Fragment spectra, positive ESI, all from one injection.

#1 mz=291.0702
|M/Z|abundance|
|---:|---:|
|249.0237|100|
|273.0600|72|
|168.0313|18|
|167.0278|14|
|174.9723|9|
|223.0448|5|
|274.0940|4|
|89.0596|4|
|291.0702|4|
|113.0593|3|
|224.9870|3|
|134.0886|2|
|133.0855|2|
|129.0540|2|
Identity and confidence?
Mass differences fit H2O to 273.0600, C3H6 to 249.0237. Formula candidates: C11H15O9+ 0.90; C12H11N4O5+ 0.10. If right, neutral C11H14O9, [M+H]+. Under C11H15O9+: peaks explained: 273.0600 C11H13O8+, 249.0237 C8H9O9+, 223.0448 C7H11O8+, 89.0596 C4H9O2+. Eluted at 2.0 min.

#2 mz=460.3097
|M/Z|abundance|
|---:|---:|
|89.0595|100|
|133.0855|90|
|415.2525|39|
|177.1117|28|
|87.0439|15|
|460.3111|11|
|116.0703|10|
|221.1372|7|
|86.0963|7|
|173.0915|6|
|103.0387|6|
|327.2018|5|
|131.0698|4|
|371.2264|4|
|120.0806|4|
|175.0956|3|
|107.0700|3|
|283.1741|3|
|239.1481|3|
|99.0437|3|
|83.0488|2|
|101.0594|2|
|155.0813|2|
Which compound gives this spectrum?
[M+NH4]+ of C20H42O10; best candidate, uncertain: PEG-10EO, CCOCCOCCOCCOCCOCCOCCOCCOCCOCCO. Class: Organooxygen compounds. Estimated probability 0.54. Eluted at 2.0 min.
Assigned peaks: m/z 460.3111 C20H46NO10+ precursor; m/z 415.2525 C18H39O10+; m/z 327.2018 C14H31O8+; m/z 221.1372 C10H21O5+; m/z 177.1117 C8H17O4+; m/z 133.0855 C6H13O3+; m/z 131.0698 C6H11O3+; m/z 103.0387 C4H7O3+; m/z 89.0595 C4H9O2+; m/z 87.0439 C4H7O2+
Candidates for C20H42O10 [M+NH4]+, with the chance of each: 0.54 PEG-10EO, CCOCCOCCOCCOCCOCCOCCOCCOCCOCCO; 0.46 none of these

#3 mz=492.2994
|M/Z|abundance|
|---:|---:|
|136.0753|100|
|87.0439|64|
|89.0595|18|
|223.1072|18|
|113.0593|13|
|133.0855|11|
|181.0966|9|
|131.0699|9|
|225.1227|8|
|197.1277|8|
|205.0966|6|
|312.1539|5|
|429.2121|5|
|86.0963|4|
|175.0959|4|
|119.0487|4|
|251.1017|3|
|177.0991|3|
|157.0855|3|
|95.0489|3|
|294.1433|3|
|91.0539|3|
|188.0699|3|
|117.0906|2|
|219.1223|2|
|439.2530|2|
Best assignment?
By mass alone: 136.0753 C8H10NO+, 133.0855 C6H13O3+, 131.0699 C6H11O3+, 113.0593 C6H9O2+, 89.0595 C4H9O2+, 87.0439 C4H7O2+. Possible markers: 136.0753 (tyrosine immonium), 89.0595 (polyethylene glycol unit). Eluted at 2.0 min.

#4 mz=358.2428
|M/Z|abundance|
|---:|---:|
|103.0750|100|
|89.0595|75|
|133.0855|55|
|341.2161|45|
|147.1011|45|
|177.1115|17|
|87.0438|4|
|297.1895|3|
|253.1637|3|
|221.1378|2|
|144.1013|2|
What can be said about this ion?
Likely COCCOCCOCCOCCOCCOCCOCCO (C15H32O8, [M+NH4]+). Class: Organooxygen compounds. Estimated probability 0.76. Eluted at 2.1 min.
Assigned peaks: m/z 341.2161 C15H33O8+; m/z 177.1115 C8H17O4+; m/z 147.1011 C7H15O3+ (*CCOCCOCCOC); m/z 133.0855 C6H13O3+; m/z 103.0750 C5H11O2+ (*CCOCCOC); m/z 89.0595 C4H9O2+
Candidates for C15H32O8 [M+NH4]+, with the chance of each: 0.76 COCCOCCOCCOCCOCCOCCOCCO; 0.24 none of these

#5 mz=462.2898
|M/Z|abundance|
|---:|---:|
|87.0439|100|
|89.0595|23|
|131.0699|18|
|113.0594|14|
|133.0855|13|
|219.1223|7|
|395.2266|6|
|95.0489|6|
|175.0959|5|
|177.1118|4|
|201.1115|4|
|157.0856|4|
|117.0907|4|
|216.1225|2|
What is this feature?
Ion C19H44NO11+, likely [M+NH4]+ of C19H40O11; structure open. Class: Organooxygen compounds. Estimated probability 0.75. Eluted at 2.1 min.
Assigned peaks: m/z 395.2266 C18H35O9+; m/z 219.1223 C10H19O5+; m/z 177.1118 C8H17O4+; m/z 175.0959 C8H15O4+; m/z 133.0855 C6H13O3+; m/z 131.0699 C6H11O3+; m/z 113.0594 C6H9O2+; m/z 95.0489 C6H7O+; m/z 89.0595 C4H9O2+; m/z 87.0439 C4H7O2+
Candidates for C19H40O11 [M+NH4]+, with the chance of each: 0.18 COC(O)COCCOCCOCCOCCOCCOCCOCCOCCO; 0.05 OCCOCCOCCOCCOCCOCCOCCOCCOCCOCO; 0.77 none of these

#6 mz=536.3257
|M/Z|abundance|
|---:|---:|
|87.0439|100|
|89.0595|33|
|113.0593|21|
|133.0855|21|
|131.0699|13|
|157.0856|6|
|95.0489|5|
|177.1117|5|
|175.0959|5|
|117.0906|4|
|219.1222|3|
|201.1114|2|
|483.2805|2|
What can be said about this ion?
Ion C22H50NO13+, likely [M+NH4]+ of C22H46O13; structure open. Estimated probability 0.84. Eluted at 2.1 min.
Assigned peaks: m/z 177.1117 C8H17O4+; m/z 175.0959 C8H15O4+; m/z 157.0856 C8H13O3+; m/z 133.0855 C6H13O3+; m/z 131.0699 C6H11O3+; m/z 113.0593 C6H9O2+; m/z 95.0489 C6H7O+; m/z 89.0595 C4H9O2+; m/z 87.0439 C4H7O2+

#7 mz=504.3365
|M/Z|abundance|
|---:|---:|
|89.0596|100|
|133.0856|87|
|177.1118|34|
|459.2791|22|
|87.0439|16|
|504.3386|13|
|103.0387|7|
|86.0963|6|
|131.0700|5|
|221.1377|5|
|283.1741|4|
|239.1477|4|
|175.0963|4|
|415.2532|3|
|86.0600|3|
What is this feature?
[M+NH4]+ of C22H46O11; best candidate, uncertain: CCOCCOCCOCCOCCOCCOCCOCCOCCOCCOCCO. Class: Organooxygen compounds. Estimated probability 0.64. Eluted at 2.1 min.
Assigned peaks: m/z 504.3386 C22H50NO11+ precursor; m/z 459.2791 C20H43O11+; m/z 221.1377 C10H21O5+; m/z 177.1118 C8H17O4+; m/z 133.0856 C6H13O3+; m/z 131.0700 C6H11O3+; m/z 103.0387 C4H7O3+; m/z 89.0596 C4H9O2+; m/z 87.0439 C4H7O2+
Candidates for C22H46O11 [M+NH4]+, with the chance of each: 0.64 CCOCCOCCOCCOCCOCCOCCOCCOCCOCCOCCO; 0.03 OCCOCCOCCOCCOCCCCOCCOCCOCCOCCOCCO; 0.33 none of these

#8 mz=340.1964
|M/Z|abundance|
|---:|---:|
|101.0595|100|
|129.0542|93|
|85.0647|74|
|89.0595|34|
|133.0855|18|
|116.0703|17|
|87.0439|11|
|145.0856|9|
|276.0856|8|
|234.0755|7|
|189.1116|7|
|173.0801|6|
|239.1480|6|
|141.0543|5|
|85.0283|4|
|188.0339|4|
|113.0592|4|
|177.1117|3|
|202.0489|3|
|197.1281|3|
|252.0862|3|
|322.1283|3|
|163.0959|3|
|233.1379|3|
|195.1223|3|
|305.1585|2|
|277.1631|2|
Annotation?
By mass alone: 145.0856 C7H13O3+, 133.0855 C6H13O3+, 129.0542 C6H9O3+, 116.0703 C5H10NO2+, 101.0595 C5H9O2+, 89.0595 C4H9O2+, 87.0439 C4H7O2+, 85.0647 C5H9O+. Possible markers: 133.0855 (polyethylene glycol unit), 89.0595 (polyethylene glycol unit). Formula candidates: C14H30NO8+ 0.31. Eluted at 2.1 min.

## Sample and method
Source: Homo sapiens
Acquired on: Q Exactive
Study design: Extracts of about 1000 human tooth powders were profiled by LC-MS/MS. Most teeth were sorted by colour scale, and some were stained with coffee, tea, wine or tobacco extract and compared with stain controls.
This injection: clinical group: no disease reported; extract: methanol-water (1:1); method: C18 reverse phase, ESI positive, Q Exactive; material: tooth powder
Project: phase2 1000 teeth
Tags: Teeth, Stains
MassIVE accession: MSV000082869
